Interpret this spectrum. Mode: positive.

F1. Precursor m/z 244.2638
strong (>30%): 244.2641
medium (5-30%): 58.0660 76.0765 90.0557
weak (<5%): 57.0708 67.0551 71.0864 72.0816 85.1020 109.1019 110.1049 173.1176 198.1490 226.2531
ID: Ion C15H34NO+, likely [M+H]+ of C15H33NO; structure open. Confidence 0.86. Retention time: 1203 s.
Annotated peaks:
  244.2641: C15H34NO+ (precursor)
  226.2531: C15H32N+
  109.1019: C8H13+
  85.1020: C6H13+
  76.0765: C3H10NO+
  72.0816: C4H10N+
  71.0864: C5H11+
  67.0551: C5H7+
  58.0660: C3H8N+
  57.0708: C4H9+

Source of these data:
Species: Cyrtopodium glutiniferum
MS platform: Q Exactive Plus
Preparation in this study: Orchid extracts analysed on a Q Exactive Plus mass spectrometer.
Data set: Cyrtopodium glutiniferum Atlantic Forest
